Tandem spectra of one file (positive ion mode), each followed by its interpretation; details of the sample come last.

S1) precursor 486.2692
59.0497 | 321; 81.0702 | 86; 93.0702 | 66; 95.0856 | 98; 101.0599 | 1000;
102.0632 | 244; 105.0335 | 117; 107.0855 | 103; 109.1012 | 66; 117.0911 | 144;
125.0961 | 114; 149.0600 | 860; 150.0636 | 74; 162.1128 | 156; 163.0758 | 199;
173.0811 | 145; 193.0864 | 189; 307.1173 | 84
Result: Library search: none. Ranked ion formulas (unconfirmed): C24H40NO9+, score 0.37. Fragments with one fitting formula: 109.1012 C8H13+, 107.0855 C8H11+, 95.0856 C7H11+, 93.0702 C7H9+, 81.0702 C6H9+, 59.0497 C3H7O+. Eluted at 204 s.

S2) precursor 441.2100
57.0341 | 25; 59.0497 | 301 [C3H7O+]; 81.0700 | 25; 89.0600 | 56 [C4H9O2+]; 95.0856 | 26;
99.0442 | 26; 105.0337 | 206 [C7H5O+]; 107.0857 | 27; 115.0392 | 65 [C5H7O3+]; 117.0912 | 101 [C6H13O2+];
125.0964 | 29; 127.0755 | 44 [C7H11O2+]; 149.0600 | 1000 [C9H9O2+]; 150.0634 | 91; 159.0656 | 55 [C7H11O4+];
163.0757 | 202 [C10H11O2+]; 173.0812 | 127 [C8H13O4+]; 193.0863 | 123 [C11H13O3+]
Result: Tentative composition C22H33O9+. Eluted at 204 s.

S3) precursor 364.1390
57.0704 | 36; 69.0703 | 34; 81.0701 | 76 [C6H9+]; 93.0701 | 48 [C7H9+]; 95.0857 | 71 [C7H11+];
105.0336 | 202 [C7H5O+]; 107.0857 | 49 [C8H11+]; 109.1015 | 51 [C8H13+]; 119.0493 | 50 [C8H7O+]; 127.0756 | 42 [C7H11O2+];
135.0443 | 71 [C8H7O2+]; 136.0478 | 47; 149.0600 | 1000 [C9H9O2+]; 150.0633 | 105; 153.0548 | 42 [C8H9O3+];
163.0756 | 57 [C10H11O2+]; 181.0498 | 166 [C9H9O4+]; 347.1843 | 57
Result: Likely formula C18H18O7 ([M+NH4]+, ion C18H22NO7+). Eluted at 204 s.

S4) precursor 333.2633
57.0705 | 349 [C4H9+]; 67.0547 | 406 [C5H7+]; 69.0703 | 208 [C5H9+]; 71.0859 | 191 [C5H11+]; 81.0702 | 615 [C6H9+];
83.0858 | 183 [C6H11+]; 95.0857 | 487 [C7H11+]; 105.0336 | 198 [C7H5O+]; 107.0857 | 196 [C8H11+]; 109.1014 | 399 [C8H13+];
121.1014 | 268 [C9H13+]; 123.1169 | 202 [C9H15+]; 135.1170 | 225 [C10H15+]; 149.0600 | 1000; 150.0634 | 185;
261.2213 | 181 [C18H29O+]; 279.2315 | 779 [C18H31O2+]; 280.2349 | 186
Result: Composition C18H37O5+; not identified further. Likely class: Fatty Acyls. Eluted at 205 s.

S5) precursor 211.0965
71.0495 | 20; 81.0702 | 23; 95.0493 | 26; 95.0857 | 29; 99.0443 | 34;
105.0337 | 551 [C7H5O+]; 106.0370 | 45; 107.0857 | 28; 113.0599 | 25; 133.1013 | 27;
135.1170 | 23; 149.0600 | 1000 [C9H9O2+]; 150.0634 | 113; 168.0772 | 30
Result: Tentatively 2-(2-Hydroxyethoxy)ethyl benzoate, O=C(OCCOCCO)c1ccccc1 or a related isomer (C11H14O4, [M+H]+). Likely class: Benzene and substituted derivatives. Eluted at 205 s.
Chance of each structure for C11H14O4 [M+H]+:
2-(2-Hydroxyethoxy)ethyl benzoate, O=C(OCCOCCO)c1ccccc1 0.43
not listed 0.57

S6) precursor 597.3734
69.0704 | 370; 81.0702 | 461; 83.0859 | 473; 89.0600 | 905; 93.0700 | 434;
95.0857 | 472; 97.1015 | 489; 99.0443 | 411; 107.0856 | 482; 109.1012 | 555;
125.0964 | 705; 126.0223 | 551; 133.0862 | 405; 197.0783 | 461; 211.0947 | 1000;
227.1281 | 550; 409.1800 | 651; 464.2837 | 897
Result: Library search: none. Formula: undetermined. Fragments with one fitting formula: 109.1012 C8H13+, 107.0856 C8H11+, 97.1015 C7H13+, 95.0857 C7H11+, 93.0700 C7H9+, 89.0600 C4H9O2+, 83.0859 C6H11+, 81.0702 C6H9+, 69.0704 C5H9+. Commonly read as 89.0600 (polyethylene glycol unit), though other structures fit. Eluted at 206 s.

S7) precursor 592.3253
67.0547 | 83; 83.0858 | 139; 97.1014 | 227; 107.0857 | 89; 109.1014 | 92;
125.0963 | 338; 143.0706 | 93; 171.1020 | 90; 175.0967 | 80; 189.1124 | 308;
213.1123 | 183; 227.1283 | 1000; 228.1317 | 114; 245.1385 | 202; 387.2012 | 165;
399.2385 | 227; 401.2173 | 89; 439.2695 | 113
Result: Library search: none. Ranked ion formulas (unconfirmed): C28H51NO10P+, score 0.23. Fragments with one fitting formula: 109.1014 C8H13+, 107.0857 C8H11+, 97.1014 C7H13+, 83.0858 C6H11+, 67.0547 C5H7+. Eluted at 206 s.

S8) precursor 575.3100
59.0497 | 399 [C3H7O+]; 81.0701 | 174 [C6H9+]; 83.0858 | 417 [C6H11+]; 89.0600 | 211 [C4H9O2+]; 93.0700 | 163 [C7H9+];
95.0858 | 161 [C7H11+]; 97.1014 | 363 [C7H13+]; 107.0858 | 221 [C8H11+]; 109.1014 | 169 [C8H13+]; 111.0806 | 245 [C7H11O+];
125.0964 | 645 [C8H13O+]; 143.0705 | 167 [C7H11O3+]; 175.0969 | 248 [C8H15O4+]; 189.1125 | 442 [C9H17O4+]; 213.1124 | 559 [C11H17O4+];
227.1282 | 1000 [C12H19O4+]; 245.1378 | 191 [C12H21O5+]; 387.2015 | 211 [C19H31O8+]
Result: Tentative composition C28H47O12+. Eluted at 206 s.

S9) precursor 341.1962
71.0860 | 285 [C5H11+]; 81.0702 | 385 [C6H9+]; 87.0442 | 304 [C4H7O2+]; 93.0701 | 389 [C7H9+]; 95.0857 | 388 [C7H11+];
97.1013 | 320 [C7H13+]; 99.0807 | 360 [C6H11O+]; 105.0337 | 393 [C7H5O+]; 107.0856 | 456 [C8H11+]; 125.0963 | 742 [C8H13O+];
135.0804 | 361 [C9H11O+]; 137.0965 | 294 [C9H13O+]; 149.0600 | 1000 [C9H9O2+]; 153.0913 | 755 [C9H13O2+]; 163.0756 | 757 [C10H11O2+];
189.1122 | 375 [C9H17O4+]; 289.1806 | 373; 305.2107 | 346
Result: Tentative composition C18H29O6+. A better scan would help confirm this. Eluted at 206 s.

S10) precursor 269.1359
67.0547 | 101 [C5H7+]; 69.0704 | 143 [C5H9+]; 81.0702 | 181 [C6H9+]; 82.9896 | 123; 85.1014 | 91 [C6H13+];
93.0701 | 122 [C7H9+]; 95.0857 | 174 [C7H11+]; 105.0337 | 213 [C7H5O+]; 107.0857 | 123 [C8H11+]; 109.1016 | 120 [C8H13+];
113.0962 | 101 [C7H13O+]; 121.1014 | 220 [C9H13+]; 123.1170 | 83 [C9H15+]; 135.1170 | 164 [C10H15+]; 205.1955 | 132;
233.1906 | 106; 251.2012 | 152; 269.1359 | 1000 [C12H22NaO5+ (precursor)]
Result: Tentative composition C12H22NaO5+. This spectrum alone may not be enough to confirm it. Eluted at 207 s.

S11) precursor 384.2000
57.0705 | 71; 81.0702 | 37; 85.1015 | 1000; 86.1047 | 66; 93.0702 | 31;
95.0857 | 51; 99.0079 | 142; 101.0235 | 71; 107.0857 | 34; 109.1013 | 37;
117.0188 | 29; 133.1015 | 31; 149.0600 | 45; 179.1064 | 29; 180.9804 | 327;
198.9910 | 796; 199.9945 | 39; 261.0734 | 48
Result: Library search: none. Formula: undetermined. Fragments with one fitting formula: 101.0235 C4H5O3+, 99.0079 C4H3O3+, 95.0857 C7H11+, 85.1015 C6H13+, 57.0705 C4H9+. Eluted at 207 s.

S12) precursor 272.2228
69.0704 | 130 [C5H9+]; 71.0496 | 132 [C4H7O+]; 81.0702 | 214 [C6H9+]; 83.0858 | 118 [C6H11+]; 93.0702 | 140 [C7H9+];
95.0857 | 195 [C7H11+]; 99.0807 | 113 [C6H11O+]; 105.0337 | 308 [C7H5O+]; 107.0856 | 125 [C8H11+]; 109.1014 | 149 [C8H13+];
127.1120 | 254 [C8H15O+]; 133.1014 | 126 [C10H13+]; 145.1014 | 104 [C11H13+]; 149.0600 | 1000; 151.1121 | 289;
155.1069 | 155 [C9H15O2+]; 237.1854 | 397 [C15H25O2+]; 254.2481 | 451
Result: Likely formula C15H26O3 ([M+NH4]+, ion C15H30NO3+). Eluted at 207 s.

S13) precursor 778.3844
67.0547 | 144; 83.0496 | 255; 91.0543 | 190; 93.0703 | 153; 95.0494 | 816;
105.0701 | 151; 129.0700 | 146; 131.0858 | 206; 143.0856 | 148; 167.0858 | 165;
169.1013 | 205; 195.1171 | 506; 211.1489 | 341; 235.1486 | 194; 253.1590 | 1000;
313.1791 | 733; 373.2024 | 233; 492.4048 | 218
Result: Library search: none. Formula: undetermined. Fragments with one fitting formula: 169.1013 C13H13+, 143.0856 C11H11+, 131.0858 C10H11+, 129.0700 C10H9+, 105.0701 C8H9+, 93.0703 C7H9+, 91.0543 C7H7+, 67.0547 C5H7+. Commonly read as 91.0543 (benzyl or tropylium), though other structures fit. Eluted at 207 s.

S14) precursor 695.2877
67.0547 | 512 [C5H7+]; 89.0601 | 315 [C4H9O2+]; 91.0545 | 485 [C7H7+]; 95.0493 | 465 [C6H7O+]; 99.0805 | 326 [C6H11O+];
105.0700 | 329 [C8H9+]; 117.0699 | 444 [C9H9+]; 129.0701 | 387 [C10H9+]; 131.0858 | 700 [C10H11+]; 141.0702 | 417 [C11H9+];
143.0858 | 389 [C11H11+]; 149.0600 | 317 [C9H9O2+]; 155.0861 | 277 [C12H11+]; 169.1017 | 950 [C13H13+]; 195.1175 | 323 [C15H15+];
253.1594 | 1000 [C18H21O+]; 635.2669 | 322 [C30H44NaO13+]; 695.2870 | 560 [C32H48NaO15+ (precursor)]
Result: Likely formula C32H48O15 ([M+Na]+, ion C32H48NaO15+). Another ion of the same compound would help confirm this. Eluted at 207 s.

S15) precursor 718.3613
55.0549 | 98 [C4H7+]; 69.0703 | 265 [C5H9+]; 81.0703 | 118 [C6H9+]; 87.0440 | 182 [C4H7O2+]; 89.0600 | 1000 [C4H9O2+];
95.0493 | 131 [C6H7O+]; 95.0858 | 136 [C7H11+]; 97.1013 | 171 [C7H13+]; 109.1016 | 99 [C8H13+]; 111.1170 | 120 [C8H15+];
131.0854 | 101 [C10H11+]; 133.0861 | 598 [C6H13O3+]; 149.0600 | 280 [C9H9O2+]; 169.1014 | 161 [C13H13+]; 177.1130 | 218 [C8H17O4+];
227.1284 | 122 [C12H19O4+]; 253.1589 | 456 [C18H21O+]; 313.1792 | 147
Result: Tentative composition C32H57NNaO15+. Another ion of the same compound would help confirm this. Eluted at 208 s.

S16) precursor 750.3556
83.0494 | 147 [C5H7O+]; 91.0544 | 253 [C7H7+]; 93.0700 | 190 [C7H9+]; 95.0493 | 1000 [C6H7O+]; 105.0700 | 171 [C8H9+];
117.0700 | 199 [C9H9+]; 129.0700 | 202 [C10H9+]; 131.0857 | 200 [C10H11+]; 143.0858 | 167 [C11H11+]; 155.0858 | 146 [C12H11+];
167.0858 | 220 [C13H11+]; 169.1014 | 238 [C13H13+]; 195.1171 | 538 [C15H15+]; 211.1484 | 312 [C16H19+]; 235.1487 | 193 [C18H19+];
253.1589 | 861 [C18H21O+]; 254.1623 | 155; 313.1796 | 563 [C20H25O3+]
Result: Likely formula C34H52O17 ([M+NH4]+, ion C34H56NO17+). Eluted at 208 s.

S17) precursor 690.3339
67.0547 | 172 [C5H7+]; 91.0544 | 148 [C7H7+]; 95.0493 | 343 [C6H7O+]; 105.0700 | 102 [C8H9+]; 117.0701 | 163 [C9H9+];
129.0701 | 140 [C10H9+]; 131.0858 | 236 [C10H11+]; 141.0700 | 150 [C11H9+]; 143.0859 | 137 [C11H11+]; 155.0858 | 124 [C12H11+];
167.0858 | 124 [C13H11+]; 169.1014 | 315 [C13H13+]; 195.1171 | 273 [C15H15+]; 211.1484 | 125 [C16H19+]; 235.1488 | 121 [C18H19+];
253.1589 | 1000 [C18H21O+]; 254.1623 | 191; 313.1796 | 315 [C20H25O3+]
Result: Likely formula C32H48O15 ([M+NH4]+, ion C32H52NO15+). Eluted at 208 s.

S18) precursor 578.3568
55.0548 | 271 [C4H7+]; 59.0497 | 381 [C3H7O+]; 83.0858 | 680 [C6H11+]; 97.1014 | 604 [C7H13+]; 111.0807 | 383 [C7H11O+];
125.0963 | 986 [C8H13O+]; 175.0968 | 518 [C8H15O4+]; 189.1124 | 887 [C9H17O4+]; 201.1275 | 561 [C14H17O+]; 213.1124 | 575 [C11H17O4+];
227.1281 | 1000 [C12H19O4+]; 245.1386 | 412 [C12H21O5+]; 261.1485 | 268 [C16H21O3+]; 355.2120 | 453 [C19H31O6+]; 369.2274 | 269 [C20H33O6+];
373.2228 | 552 [C19H33O7+]; 387.2384 | 325 [C20H35O7+]; 401.2173 | 317 [C20H33O8+]
Result: Tentative composition C28H52NO11+. Eluted at 208 s.

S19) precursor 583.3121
81.0702 | 123 [C6H9+]; 83.0858 | 205 [C6H11+]; 89.0598 | 191 [C4H9O2+]; 93.0701 | 112 [C7H9+]; 97.1013 | 193 [C7H13+];
107.0857 | 139 [C8H11+]; 109.1015 | 153 [C8H13+]; 123.0417 | 250 [C5H8NaO2+]; 125.0964 | 288 [C8H13O+]; 133.0863 | 145 [C6H13O3+];
183.1003 | 114 [C8H16NaO3+]; 197.0789 | 120 [C8H14NaO4+]; 211.0945 | 214 [C9H16NaO4+]; 227.1280 | 154 [C12H19O4+]; 269.1360 | 133 [C12H22NaO5+];
337.2346 | 198 [C18H34NaO4+]; 395.2037 | 260 [C19H32NaO7+]; 583.3088 | 1000 [C28H48NaO11+ (precursor)]
Result: Tentative composition C28H48NaO11+. Eluted at 209 s.

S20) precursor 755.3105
67.0547 | 292 [C5H7+]; 79.0546 | 354 [C6H7+]; 81.0702 | 316 [C6H9+]; 83.0495 | 284 [C5H7O+]; 91.0544 | 561 [C7H7+];
93.0701 | 499 [C7H9+]; 95.0493 | 792 [C6H7O+]; 105.0702 | 344 [C8H9+]; 117.0700 | 419 [C9H9+]; 129.0701 | 387 [C10H9+];
131.0858 | 461 [C10H11+]; 143.0858 | 321 [C11H11+]; 155.0856 | 261 [C12H11+]; 167.0858 | 448 [C13H11+]; 169.1013 | 374 [C13H13+];
195.1171 | 1000 [C15H15+]; 253.1590 | 900 [C18H21O+]; 755.3115 | 252 [C34H52NaO17+ (precursor)]
Result: Tentative composition C34H52NaO17+. Another ion of the same compound would help confirm this. Eluted at 209 s.

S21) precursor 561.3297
55.0548 | 330 [C4H7+]; 59.0497 | 319 [C3H7O+]; 81.0703 | 232 [C6H9+]; 83.0492 | 177 [C5H7O+]; 83.0858 | 564 [C6H11+];
95.0857 | 197 [C7H11+]; 97.1014 | 571 [C7H13+]; 107.0859 | 296 [C8H11+]; 111.0806 | 328 [C7H11O+]; 125.0963 | 1000 [C8H13O+];
143.1070 | 226 [C8H15O2+]; 175.0971 | 404 [C8H15O4+]; 189.1124 | 741 [C9H17O4+]; 213.1126 | 417 [C11H17O4+]; 227.1282 | 787 [C12H19O4+];
245.1384 | 311 [C12H21O5+]; 355.2122 | 232 [C19H31O6+]; 373.2227 | 224 [C19H33O7+]
Result: Tentative composition C28H49O11+. Eluted at 209 s.

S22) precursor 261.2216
57.0705 | 91 [C4H9+]; 67.0547 | 146 [C5H7+]; 69.0703 | 227 [C5H9+]; 81.0702 | 249 [C6H9+]; 93.0701 | 99 [C7H9+];
95.0857 | 180 [C7H11+]; 107.0858 | 94 [C8H11+]; 109.1015 | 104 [C8H13+]; 121.1015 | 159 [C9H13+]; 127.0755 | 446;
131.0860 | 101 [C10H11+]; 135.1171 | 108 [C10H15+]; 147.1173 | 122 [C11H15+]; 161.1329 | 105 [C12H17+]; 163.1120 | 335 [C11H15O+];
177.1275 | 101 [C12H17O+]; 243.2110 | 272 [C18H27+]; 261.2214 | 1000 [C18H29O+ (precursor)]
Result: Composition C18H29O+; not identified further. Eluted at 209 s.

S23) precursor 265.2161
57.0705 | 209 [C4H9+]; 67.0547 | 359 [C5H7+]; 71.0132 | 133 [C3H3O2+]; 71.0859 | 64 [C5H11+]; 81.0702 | 395 [C6H9+];
89.0236 | 1000; 95.0857 | 287 [C7H11+]; 107.0859 | 77 [C8H11+]; 109.1015 | 183 [C8H13+]; 123.1170 | 232 [C9H15+];
135.0808 | 82 [C9H11O+]; 135.1171 | 61 [C10H15+]; 140.0049 | 61; 145.0862 | 105; 154.0025 | 115;
173.0814 | 86; 182.0342 | 58; 265.2163 | 436 [C17H29O2+ (precursor)]
Result: Composition C17H29O2+; not identified further. A better scan would help confirm this. Eluted at 210 s.

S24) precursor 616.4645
57.0341 | 68 [C3H5O+]; 59.0497 | 1000 [C3H7O+]; 60.0531 | 25; 115.0756 | 43 [C6H11O2+]; 117.0912 | 378 [C6H13O2+];
118.0945 | 21; 175.1332 | 140 [C9H19O3+]; 233.1751 | 45 [C12H25O4+]
Result: Likely PPG (10), CC(O)COC(C)COC(C)COC(C)COC(C)COC(C)COC(C)COC(C)COC(C)COC(C)CO (C30H62O11, [M+NH4]+). Likely class: Organooxygen compounds. Eluted at 210 s.
Chance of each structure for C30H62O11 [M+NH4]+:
PPG (10), CC(O)COC(C)COC(C)COC(C)COC(C)COC(C)COC(C)COC(C)COC(C)COC(C)CO 0.81
CC(O)COC(C)COC(C)COC(C)COC(C)COCC(C)OCC(C)OCC(C)OCC(C)OCC(C)O 0.06
not listed 0.13

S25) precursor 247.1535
57.0705 | 108 [C4H9+]; 71.0132 | 171 [C3H3O2+]; 89.0235 | 1000 [C3H5O3+]; 90.0268 | 34; 124.0871 | 104;
135.0290 | 22; 145.0862 | 65 [C7H13O3+]; 173.0812 | 22
Result: [M+H]+ of C12H22O5; best candidate, uncertain: dibutyl (s)-malate, CCCCOC(=O)CC(O)C(=O)OCCCC. Likely class: Hydroxy acids and derivatives. Eluted at 210 s.
Chance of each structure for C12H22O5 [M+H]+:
dibutyl (s)-malate, CCCCOC(=O)CC(O)C(=O)OCCCC 0.67
not listed 0.33

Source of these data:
Source: Homo sapiens
Acquired on: Q Exactive
Method: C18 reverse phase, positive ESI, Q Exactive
Time: day 2
Material: feces
Extract: ethanol-water (9:1)
Keywords: SEED, untargeted metabolomics, fecal
